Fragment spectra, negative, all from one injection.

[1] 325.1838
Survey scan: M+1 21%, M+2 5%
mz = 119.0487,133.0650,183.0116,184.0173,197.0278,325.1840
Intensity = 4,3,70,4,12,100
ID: The ion is C18H29O3S-. Class: Benzene and substituted derivatives. This scan alone may not settle the call. (p = 0.97). RT 678 s. CE 15.
Peaks: 133.0650 C9H9O- loss of C9H20O2S | 183.0116 C8H7O3S- loss of C10H22 | 197.0278 C9H9O3S- loss of C9H20 | 325.1840 precursor

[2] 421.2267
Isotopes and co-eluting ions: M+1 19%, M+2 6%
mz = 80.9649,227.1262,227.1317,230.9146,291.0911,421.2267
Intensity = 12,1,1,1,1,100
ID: Tentatively Docusate, CCCCC(CC)COC(=O)CC(C(=O)OCC(CC)CCCC)S(=O)(=O)O (C20H38O7S, [M-H]-). Class: Fatty Acyls. (p = 0.52). RT 680 s. CE 15.
Candidates for C20H38O7S [M-H]-, with the chance of each: 52% Docusate, CCCCC(CC)COC(=O)CC(C(=O)OCC(CC)CCCC)S(=O)(=O)O | 9% CC(COC(=O)CC(C(=O)OCC(C)CC(C)(C)C)S(=O)(=O)O)CC(C)(C)C | 7% 1,4-dioctoxy-1,4-dioxobutane-2-sulfonic acid, CCCCCCCCOC(=O)CC(C(=O)OCCCCCCCC)S(=O)(=O)O | 4% CC(C)CCCC(C)OC(=O)CC(C(=O)OC(C)CCCC(C)C)S(=O)(=O)O | 4% 1,4-di(octan-4-yloxy)-1,4-dioxobutane-2-sulfonic acid, CCCCC(CCC)OC(=O)CC(C(=O)OC(CCC)CCCC)S(=O)(=O)O | 24% not listed
Peaks: 80.9649 HO3S- | 291.0911 C12H19O6S- loss of C8H18O | 421.2267 precursor

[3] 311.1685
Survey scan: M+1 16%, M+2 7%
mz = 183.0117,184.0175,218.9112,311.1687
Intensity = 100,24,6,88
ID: Formula candidates: C17H27O3S- (score 0.39, explains 38%). RT 682 s. CE 15.

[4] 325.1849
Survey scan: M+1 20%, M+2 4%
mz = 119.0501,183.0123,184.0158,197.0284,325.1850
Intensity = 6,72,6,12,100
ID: The ion is C18H29O3S-. This scan alone may not settle the call. (p = 0.97). RT 685 s. CE 15.
Peaks: 119.0501 C8H7O- | 183.0123 C8H7O3S- loss of C10H22 | 197.0284 C9H9O3S- loss of C9H20 | 325.1850 precursor

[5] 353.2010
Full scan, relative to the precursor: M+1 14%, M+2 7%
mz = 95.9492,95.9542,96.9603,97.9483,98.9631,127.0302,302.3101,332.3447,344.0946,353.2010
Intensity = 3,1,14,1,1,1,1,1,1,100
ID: Best ion formula, uncertain: C16H33O6S-. (p = 0.72). RT 687 s. CE 15.
Peaks: 96.9603 HO4S- | 353.2010 precursor

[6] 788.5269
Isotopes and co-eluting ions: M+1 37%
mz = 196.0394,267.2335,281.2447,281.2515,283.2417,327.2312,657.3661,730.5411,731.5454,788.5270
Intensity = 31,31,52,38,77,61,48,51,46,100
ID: The ion is C45H75NO8P-. This scan alone may not settle the call. RT 703 s. CE 15.

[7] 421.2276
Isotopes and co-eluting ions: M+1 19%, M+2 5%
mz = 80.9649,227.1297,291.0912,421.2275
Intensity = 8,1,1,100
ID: Tentatively Docusate, CCCCC(CC)COC(=O)CC(C(=O)OCC(CC)CCCC)S(=O)(=O)O (C20H38O7S, [M-H]-). Class: Fatty Acyls. (p = 0.52). RT 705 s. CE 15.
Candidates for C20H38O7S [M-H]-, with the chance of each: 52% Docusate, CCCCC(CC)COC(=O)CC(C(=O)OCC(CC)CCCC)S(=O)(=O)O | 9% CC(COC(=O)CC(C(=O)OCC(C)CC(C)(C)C)S(=O)(=O)O)CC(C)(C)C | 7% 1,4-dioctoxy-1,4-dioxobutane-2-sulfonic acid, CCCCCCCCOC(=O)CC(C(=O)OCCCCCCCC)S(=O)(=O)O | 4% CC(C)CCCC(C)OC(=O)CC(C(=O)OC(C)CCCC(C)C)S(=O)(=O)O | 4% 1,4-di(octan-4-yloxy)-1,4-dioxobutane-2-sulfonic acid, CCCCC(CCC)OC(=O)CC(C(=O)OC(CCC)CCCC)S(=O)(=O)O | 24% not listed
Peaks: 80.9649 HO3S- | 227.1297 C12H19O4- loss of C8H18O3S | 291.0912 C12H19O6S- loss of C8H18O | 421.2275 precursor

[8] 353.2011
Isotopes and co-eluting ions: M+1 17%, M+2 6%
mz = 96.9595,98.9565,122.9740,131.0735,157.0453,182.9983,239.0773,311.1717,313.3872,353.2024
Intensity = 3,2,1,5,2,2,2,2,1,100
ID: The ion is C16H33O6S-. Another ion of the same compound would help confirm this. RT 710 s. CE 15.

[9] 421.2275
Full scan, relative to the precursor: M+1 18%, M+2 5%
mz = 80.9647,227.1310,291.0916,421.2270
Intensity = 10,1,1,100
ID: Tentatively Docusate, CCCCC(CC)COC(=O)CC(C(=O)OCC(CC)CCCC)S(=O)(=O)O (C20H38O7S, [M-H]-). Class: Fatty Acyls. (p = 0.52). RT 713 s. CE 15.
Candidates for C20H38O7S [M-H]-, with the chance of each: 52% Docusate, CCCCC(CC)COC(=O)CC(C(=O)OCC(CC)CCCC)S(=O)(=O)O | 9% CC(COC(=O)CC(C(=O)OCC(C)CC(C)(C)C)S(=O)(=O)O)CC(C)(C)C | 7% 1,4-dioctoxy-1,4-dioxobutane-2-sulfonic acid, CCCCCCCCOC(=O)CC(C(=O)OCCCCCCCC)S(=O)(=O)O | 4% CC(C)CCCC(C)OC(=O)CC(C(=O)OC(C)CCCC(C)C)S(=O)(=O)O | 4% 1,4-di(octan-4-yloxy)-1,4-dioxobutane-2-sulfonic acid, CCCCC(CCC)OC(=O)CC(C(=O)OC(CCC)CCCC)S(=O)(=O)O | 24% not listed
Peaks: 80.9647 HO3S- | 291.0916 C12H19O6S- loss of C8H18O | 421.2270 precursor

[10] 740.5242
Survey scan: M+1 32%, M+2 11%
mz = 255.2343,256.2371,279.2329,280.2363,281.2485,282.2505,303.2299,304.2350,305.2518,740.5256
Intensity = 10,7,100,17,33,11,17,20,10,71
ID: C41H75NO8P-; most likely C41H76NO8P as [M-H]-. No structure assigned. This scan alone may not settle the call. (p = 0.92). RT 714 s. CE 15.
Peaks: 279.2329 C18H31O2- | 281.2485 C18H33O2- | 740.5256 precursor

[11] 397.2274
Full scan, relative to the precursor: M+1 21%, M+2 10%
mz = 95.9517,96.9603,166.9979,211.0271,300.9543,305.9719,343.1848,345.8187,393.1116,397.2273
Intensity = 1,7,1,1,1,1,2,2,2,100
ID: C18H37O7S-; most likely C18H38O7S as [M-H]-. No structure assigned. RT 718 s. CE 15.

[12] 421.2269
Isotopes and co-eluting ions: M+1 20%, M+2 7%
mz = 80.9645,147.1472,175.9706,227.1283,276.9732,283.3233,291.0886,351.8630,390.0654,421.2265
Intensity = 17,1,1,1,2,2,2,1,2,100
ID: Tentatively Docusate, CCCCC(CC)COC(=O)CC(C(=O)OCC(CC)CCCC)S(=O)(=O)O (C20H38O7S, [M-H]-). Class: Fatty Acyls. (p = 0.58). RT 720 s. CE 15.
Candidates for C20H38O7S [M-H]-, with the chance of each: 58% Docusate, CCCCC(CC)COC(=O)CC(C(=O)OCC(CC)CCCC)S(=O)(=O)O | 7% 1,4-dioctoxy-1,4-dioxobutane-2-sulfonic acid, CCCCCCCCOC(=O)CC(C(=O)OCCCCCCCC)S(=O)(=O)O | 5% 1,4-di(octan-2-yloxy)-1,4-dioxobutane-2-sulfonic acid, CCCCCCC(C)OC(=O)CC(C(=O)OC(C)CCCCCC)S(=O)(=O)O | 30% not listed
Peaks: 80.9645 HO3S- | 227.1283 C12H19O4- loss of C8H18O3S | 421.2265 precursor

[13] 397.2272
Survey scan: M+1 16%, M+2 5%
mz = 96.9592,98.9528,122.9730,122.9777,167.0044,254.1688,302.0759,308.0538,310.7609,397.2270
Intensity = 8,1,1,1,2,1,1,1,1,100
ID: C18H37O7S-; most likely C18H38O7S as [M-H]-. No structure assigned. This scan alone may not settle the call. (p = 0.70). RT 726 s. CE 15.
Candidates for C18H38O7S [M-H]-, with the chance of each: 18% 2-[2-(2-dodecoxyethoxy)ethoxy]ethyl hydrogen sulfate, CCCCCCCCCCCCOCCOCCOCCOS(=O)(=O)O | 4% 9,10,18-trihydroxyoctadecan-8-yl hydrogen sulfate, CCCCCCCC(OS(=O)(=O)O)C(O)C(O)CCCCCCCCO | 3% 1-[2-(2-decoxyethoxy)ethoxy]butan-2-yl hydrogen sulfate, CCCCCCCCCCOCCOCCOCC(CC)OS(=O)(=O)O | 3% CCCCCCCCCCCCC(COCCOCCO)OS(=O)(=O)O | 72% not listed
Peaks: 96.9592 HO4S- | 397.2270 precursor

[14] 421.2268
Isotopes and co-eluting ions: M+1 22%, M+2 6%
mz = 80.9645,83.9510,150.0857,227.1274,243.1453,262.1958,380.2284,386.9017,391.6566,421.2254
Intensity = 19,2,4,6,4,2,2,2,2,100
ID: [M-H]- of C20H38O7S; a weak lead is Docusate, CCCCC(CC)COC(=O)CC(C(=O)OCC(CC)CCCC)S(=O)(=O)O or something close to it. RT 728 s. CE 15.

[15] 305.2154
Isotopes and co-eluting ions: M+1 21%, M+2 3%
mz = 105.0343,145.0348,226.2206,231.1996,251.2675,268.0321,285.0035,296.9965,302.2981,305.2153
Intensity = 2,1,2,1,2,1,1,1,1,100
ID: The ion is C16H33O3S-. This scan alone may not settle the call. RT 731 s. CE 15.

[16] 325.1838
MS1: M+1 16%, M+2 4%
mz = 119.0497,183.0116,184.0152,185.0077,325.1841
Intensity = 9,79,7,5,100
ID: Reads as iron adduct ion (FeC12H33N2O4-). (p = 0.54). RT 732 s. CE 15.

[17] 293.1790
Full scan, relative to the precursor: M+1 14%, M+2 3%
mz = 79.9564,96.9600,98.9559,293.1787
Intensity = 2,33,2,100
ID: C14H29O4S-; most likely C14H30O4S as [M-H]-. No structure assigned. Class: Organic sulfuric acids and derivatives. This scan alone may not settle the call. (p = 0.93). RT 733 s. CE 15.
Candidates for C14H30O4S [M-H]-, with the chance of each: 25% Myristyl sulfate, CCCCCCCCCCCCCCOS(=O)(=O)O | 7% sodium-tetradecyl-sulfate, CCCCC(CC)CCC(CC(C)C)OS(=O)(=O)O | 68% not listed
Peaks: 96.9600 HO4S- loss of C14H28 | 293.1787 precursor

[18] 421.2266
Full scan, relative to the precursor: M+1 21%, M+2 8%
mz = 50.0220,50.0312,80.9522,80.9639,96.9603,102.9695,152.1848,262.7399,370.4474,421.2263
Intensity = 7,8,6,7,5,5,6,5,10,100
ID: The ion is C20H37O7S-. This scan alone may not settle the call. RT 737 s. CE 15.

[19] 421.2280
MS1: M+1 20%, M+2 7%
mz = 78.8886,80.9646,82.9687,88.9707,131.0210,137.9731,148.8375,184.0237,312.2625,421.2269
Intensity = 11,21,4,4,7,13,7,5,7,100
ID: C20H37O7S-; most likely C20H38O7S as [M-H]-. No structure assigned. RT 745 s. CE 15.

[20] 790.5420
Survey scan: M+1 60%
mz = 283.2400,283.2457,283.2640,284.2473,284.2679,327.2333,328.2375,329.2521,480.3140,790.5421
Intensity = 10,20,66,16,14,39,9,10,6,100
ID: Likely the lipid PE 40:6 (C45H78NO8P, [M-H]-). This scan alone may not settle the call. (p = 0.71). RT 746 s. CE 15.
Peaks: 283.2640 C18H35O2- | 327.2333 C22H31O2- | 480.3140 C30H42NO4- | 790.5421 precursor

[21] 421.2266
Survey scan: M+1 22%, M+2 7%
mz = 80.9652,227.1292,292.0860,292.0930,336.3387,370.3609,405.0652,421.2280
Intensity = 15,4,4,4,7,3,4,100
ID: Tentatively Docusate, CCCCC(CC)COC(=O)CC(C(=O)OCC(CC)CCCC)S(=O)(=O)O (C20H38O7S, [M-H]-). RT 754 s. CE 15.

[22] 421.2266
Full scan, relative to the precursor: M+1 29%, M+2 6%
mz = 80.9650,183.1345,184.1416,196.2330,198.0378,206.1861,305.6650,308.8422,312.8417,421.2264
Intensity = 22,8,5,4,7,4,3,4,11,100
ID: Best ion formula, uncertain: C20H37O7S-. This scan alone may not settle the call. RT 762 s. CE 15.

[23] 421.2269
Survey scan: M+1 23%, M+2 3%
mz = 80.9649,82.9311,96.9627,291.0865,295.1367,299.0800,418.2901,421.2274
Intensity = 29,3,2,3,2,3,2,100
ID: Tentatively Docusate, CCCCC(CC)COC(=O)CC(C(=O)OCC(CC)CCCC)S(=O)(=O)O (C20H38O7S, [M-H]-). Class: Fatty Acyls. (p = 0.55). RT 774 s. CE 15.
Candidates for C20H38O7S [M-H]-, with the chance of each: 55% Docusate, CCCCC(CC)COC(=O)CC(C(=O)OCC(CC)CCCC)S(=O)(=O)O | 8% 1,4-dioctoxy-1,4-dioxobutane-2-sulfonic acid, CCCCCCCCOC(=O)CC(C(=O)OCCCCCCCC)S(=O)(=O)O | 3% 1,4-di(octan-3-yloxy)-1,4-dioxobutane-2-sulfonic acid, CCCCCC(CC)OC(=O)CC(C(=O)OC(CC)CCCCC)S(=O)(=O)O | 3% 1,4-di(octan-2-yloxy)-1,4-dioxobutane-2-sulfonic acid, CCCCCCC(C)OC(=O)CC(C(=O)OC(C)CCCCCC)S(=O)(=O)O | 31% not listed
Peaks: 80.9649 HO3S- | 421.2274 precursor

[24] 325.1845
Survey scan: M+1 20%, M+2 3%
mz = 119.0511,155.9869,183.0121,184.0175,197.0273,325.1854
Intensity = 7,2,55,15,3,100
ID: The ion is C18H29O3S-. Class: Benzene and substituted derivatives. This scan alone may not settle the call. (p = 0.98). RT 789 s. CE 15.
Peaks: 119.0511 C8H7O- | 183.0121 C8H7O3S- loss of C10H22 | 197.0273 C9H9O3S- loss of C9H20 | 325.1854 precursor

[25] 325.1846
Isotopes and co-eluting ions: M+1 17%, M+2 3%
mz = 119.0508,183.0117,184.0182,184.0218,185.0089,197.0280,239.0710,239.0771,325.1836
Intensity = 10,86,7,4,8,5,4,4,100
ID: The ion is C18H29O3S-. Class: Benzene and substituted derivatives. This scan alone may not settle the call. (p = 0.98). RT 799 s. CE 15.
Peaks: 119.0508 C8H7O- | 183.0117 C8H7O3S- loss of C10H22 | 197.0280 C9H9O3S- loss of C9H20 | 325.1836 precursor

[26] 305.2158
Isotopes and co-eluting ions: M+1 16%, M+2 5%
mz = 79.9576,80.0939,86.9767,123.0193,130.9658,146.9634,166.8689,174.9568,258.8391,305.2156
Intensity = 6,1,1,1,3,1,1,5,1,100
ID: Best ion formula, uncertain: C16H33O3S-. RT 809 s. CE 15.

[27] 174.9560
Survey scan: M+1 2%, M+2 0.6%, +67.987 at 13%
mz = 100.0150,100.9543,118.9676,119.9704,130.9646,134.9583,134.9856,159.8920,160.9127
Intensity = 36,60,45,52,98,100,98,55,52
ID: Likely inorganic or metal-containing ion. This scan alone may not settle the call. (p = 0.78). RT 818 s. CE 15.

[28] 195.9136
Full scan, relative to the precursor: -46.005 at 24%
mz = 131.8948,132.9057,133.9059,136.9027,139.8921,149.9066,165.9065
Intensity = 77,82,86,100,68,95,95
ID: Best ion formula, uncertain: C5HCl3NO-. Much of the strong signal is not assigned to this ion. RT 830 s. CE 15.

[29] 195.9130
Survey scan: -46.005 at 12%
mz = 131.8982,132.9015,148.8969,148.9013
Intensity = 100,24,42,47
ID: Likely inorganic or metal-containing ion. (p = 0.80). RT 837 s. CE 15.

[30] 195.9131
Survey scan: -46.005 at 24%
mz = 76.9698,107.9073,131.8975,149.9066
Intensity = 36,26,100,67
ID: Best ion formula, uncertain: C5HCl3NO-. Much of the strong signal is not assigned to this ion. RT 847 s. CE 15.

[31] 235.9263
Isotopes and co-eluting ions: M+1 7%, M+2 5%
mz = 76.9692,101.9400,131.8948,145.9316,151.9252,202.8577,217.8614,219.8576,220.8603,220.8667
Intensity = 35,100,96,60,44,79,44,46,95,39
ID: Likely inorganic or metal-containing ion. This scan alone may not settle the call. (p = 0.78). RT 868 s. CE 15.

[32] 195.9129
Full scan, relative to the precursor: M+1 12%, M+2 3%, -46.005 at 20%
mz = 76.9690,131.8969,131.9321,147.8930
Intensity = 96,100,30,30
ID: Likely inorganic or metal-containing ion. This scan alone may not settle the call. (p = 0.78). RT 871 s. CE 15.

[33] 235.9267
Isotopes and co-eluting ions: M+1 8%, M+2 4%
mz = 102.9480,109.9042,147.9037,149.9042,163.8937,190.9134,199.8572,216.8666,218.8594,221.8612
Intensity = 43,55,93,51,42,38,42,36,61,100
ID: Likely inorganic or metal-containing ion. This scan alone may not settle the call. (p = 0.78). RT 877 s. CE 15.

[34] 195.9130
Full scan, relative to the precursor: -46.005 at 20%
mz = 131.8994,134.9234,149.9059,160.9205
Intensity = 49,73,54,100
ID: Best ion formula, uncertain: C5HCl3NO-. Much of the strong signal is not assigned to this ion. RT 878 s. CE 15.

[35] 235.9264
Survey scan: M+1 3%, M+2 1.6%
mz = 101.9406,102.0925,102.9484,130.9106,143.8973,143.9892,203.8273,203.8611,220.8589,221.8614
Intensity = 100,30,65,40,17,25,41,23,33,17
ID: Likely inorganic or metal-containing ion. This scan alone may not settle the call. (p = 0.78). RT 886 s. CE 15.

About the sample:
Mass spectrometer: Waters SYNAPT G2-S
